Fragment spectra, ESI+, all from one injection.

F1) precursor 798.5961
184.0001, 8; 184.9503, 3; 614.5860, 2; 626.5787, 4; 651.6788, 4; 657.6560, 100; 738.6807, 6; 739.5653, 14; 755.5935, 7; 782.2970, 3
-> Composition C45H85NO8P+; not identified further. A better scan would help confirm this. Much of the strong signal is not assigned to this ion. tR 60.0 min.

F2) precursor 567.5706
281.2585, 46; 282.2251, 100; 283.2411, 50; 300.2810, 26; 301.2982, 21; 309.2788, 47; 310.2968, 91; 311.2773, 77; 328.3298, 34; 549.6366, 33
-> Ion formula probably C36H73N2O2+. The selected precursor is its M+2 isotope peak. tR 60.0 min.

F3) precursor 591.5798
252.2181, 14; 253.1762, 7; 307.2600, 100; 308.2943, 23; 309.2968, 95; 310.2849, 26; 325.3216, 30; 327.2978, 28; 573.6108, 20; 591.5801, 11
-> Composition C38H75N2O2+; not identified further. A better scan would help confirm this. Much of the strong signal is not assigned to this ion. tR 60.6 min.

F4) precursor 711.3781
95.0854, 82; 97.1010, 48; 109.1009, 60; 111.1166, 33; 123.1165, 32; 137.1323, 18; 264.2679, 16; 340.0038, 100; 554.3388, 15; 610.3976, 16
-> Small ions: 109.1009 C8H13+, 97.1010 C7H13+, 95.0854 C7H11+. tR 60.6 min.

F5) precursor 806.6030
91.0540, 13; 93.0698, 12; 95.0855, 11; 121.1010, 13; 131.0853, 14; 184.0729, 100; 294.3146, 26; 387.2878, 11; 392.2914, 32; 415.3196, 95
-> Fragments: 415.3196 C27H43O3+, 392.2914 C20H43NO4P+, 184.0729 C5H15NO4P+. Ion formula probably C47H85NO7P+. Estimated probability 0.69. tR 60.7 min.

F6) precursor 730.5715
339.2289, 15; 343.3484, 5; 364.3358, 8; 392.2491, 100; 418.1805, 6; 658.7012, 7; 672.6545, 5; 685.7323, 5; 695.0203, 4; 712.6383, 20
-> Ion formula probably C41H81NO7P+. Class: Glycerophospholipids. A better scan would help confirm this. Estimated probability 0.88. tR 60.7 min.

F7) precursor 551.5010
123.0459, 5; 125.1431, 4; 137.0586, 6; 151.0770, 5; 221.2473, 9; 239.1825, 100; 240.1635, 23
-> Composition C35H67O4+; not identified further. A better scan would help confirm this. tR 60.8 min.

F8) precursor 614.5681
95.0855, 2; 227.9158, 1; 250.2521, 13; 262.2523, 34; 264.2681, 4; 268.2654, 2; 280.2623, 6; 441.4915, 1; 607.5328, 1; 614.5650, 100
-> Ranked ion formulas (unconfirmed): C37H76NO5+ (54% of fragment height). If C37H76NO5+: fragments: 280.2623 C18H34NO+, 264.2681 C18H34N+, 262.2523 C18H32N+, 250.2521 C17H32N+. tR 60.8 min.

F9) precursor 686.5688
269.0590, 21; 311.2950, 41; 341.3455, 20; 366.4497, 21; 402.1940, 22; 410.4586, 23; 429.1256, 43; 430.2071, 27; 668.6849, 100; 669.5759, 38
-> Composition C43H76NO5+; not identified further. A better scan would help confirm this. tR 60.8 min.

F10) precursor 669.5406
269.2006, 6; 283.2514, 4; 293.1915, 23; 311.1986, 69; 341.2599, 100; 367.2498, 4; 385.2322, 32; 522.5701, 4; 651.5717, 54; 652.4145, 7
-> Ion formula probably C43H73O5+. A better scan would help confirm this. Much of the strong signal is not assigned to this ion. tR 60.8 min.

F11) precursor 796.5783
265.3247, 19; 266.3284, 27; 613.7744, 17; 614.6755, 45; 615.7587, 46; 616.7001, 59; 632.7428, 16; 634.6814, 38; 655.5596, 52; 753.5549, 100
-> Ion formula probably C43H84NNaO8P+. A better scan would help confirm this. Much of the strong signal is not assigned to this ion. tR 60.9 min.

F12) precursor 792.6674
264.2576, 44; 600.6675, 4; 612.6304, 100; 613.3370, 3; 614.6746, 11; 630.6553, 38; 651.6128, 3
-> Fragment formulas: 630.6553 C43H84NO+, 612.6304 C39H82NO3+. Likely the lipid HexCer 42:2;O2 (C48H91NO8, [M+H-H2O]+). Estimated probability 0.77. tR 60.9 min.

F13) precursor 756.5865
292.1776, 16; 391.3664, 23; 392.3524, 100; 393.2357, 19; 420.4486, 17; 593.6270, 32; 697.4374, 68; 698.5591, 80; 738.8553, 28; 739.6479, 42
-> Ion formula probably C43H83NO7P+. A better scan would help confirm this. tR 60.9 min.

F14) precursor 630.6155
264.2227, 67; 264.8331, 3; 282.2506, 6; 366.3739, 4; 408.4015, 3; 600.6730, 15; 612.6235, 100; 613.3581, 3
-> Composition C42H80NO2+; not identified further. A better scan would help confirm this. Much of the strong signal is not assigned to this ion. tR 60.9 min.

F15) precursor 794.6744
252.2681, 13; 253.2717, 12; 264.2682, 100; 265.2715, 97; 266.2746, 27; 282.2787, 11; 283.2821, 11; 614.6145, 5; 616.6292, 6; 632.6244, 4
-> Composition C48H90NO7+; not identified further. The selected precursor is its M+2 isotope peak. tR 61.0 min.

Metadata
Species: Mus musculus
MS platform: LTQ Orbitrap Velos
Sample: extract: MPLEx chloroform/methanol, lipid phase; time: 1 days; material: brain cortex; method: LC-MS/MS lipidomics, positive mode, C18 150 mm; treatment: mock (PBS); strain: C57BL/6J
Data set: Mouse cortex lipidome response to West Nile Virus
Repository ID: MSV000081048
